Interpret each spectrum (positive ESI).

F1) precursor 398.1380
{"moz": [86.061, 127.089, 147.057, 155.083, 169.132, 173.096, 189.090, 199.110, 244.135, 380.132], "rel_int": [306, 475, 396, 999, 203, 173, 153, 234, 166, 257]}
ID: Best ion formula, uncertain: C17H24N3O6S+. Confidence 0.57. tR 91 s.
Peak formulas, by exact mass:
- 199.110 = C12H13N3+•
- 173.096 = C12H13O+
- 155.083 = C7H11N2O2+
- 86.061 = C4H8NO+
Chance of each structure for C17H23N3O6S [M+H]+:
- 39% CCN1CCN(CSC2=C(C(=O)O)N3C(=O)C(C(C)O)C3C2C)C(=O)C1=O
- 5% CCN1CCN(CSC2=C(C(=O)O)N3C(=O)C(CCO)C3C2C)C(=O)C1=O
- 56% other

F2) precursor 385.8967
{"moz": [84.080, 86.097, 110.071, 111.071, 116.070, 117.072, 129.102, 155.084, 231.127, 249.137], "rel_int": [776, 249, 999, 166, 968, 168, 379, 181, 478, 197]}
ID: Small ions: 116.070 C5H10NO2+, 110.071 C5H8N3+, 86.097 C5H12N+, 84.080 C5H10N+. Possible markers: 110.071 (histidine immonium), 86.097 (leucine or isoleucine immonium), 84.080 (lysine or pipecolate immonium). No confident formula. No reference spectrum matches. tR 133 s.

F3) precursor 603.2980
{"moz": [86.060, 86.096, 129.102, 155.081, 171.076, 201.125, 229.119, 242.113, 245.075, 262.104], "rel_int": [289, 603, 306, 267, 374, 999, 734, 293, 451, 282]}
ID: Best ion formula, uncertain: C25H43N6O11+. The call may need more than this one scan. Confidence 0.57. tR 139 s.
Peak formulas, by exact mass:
- 262.104 = C9H16N3O6+
- 242.113 = C10H16N3O4+
- 201.125 = C9H17N2O3+
- 171.076 = C7H11N2O3+
- 155.081 = C7H11N2O2+
- 129.102 = C6H13N2O+
- 86.096 = C5H12N+
- 86.060 = C4H8NO+

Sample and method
Organism: Parabacteroides goldsteinii
Instrument: maXis
Run details: material: bacterial culture; extract: methanol; method: polar C18 reverse phase, positive ESI, maXis Q-ToF; medium: fecal culture medium with bile salts; time: 72 h anaerobic incubation; strain: Parabacteroides goldsteinii CC87F
Dataset: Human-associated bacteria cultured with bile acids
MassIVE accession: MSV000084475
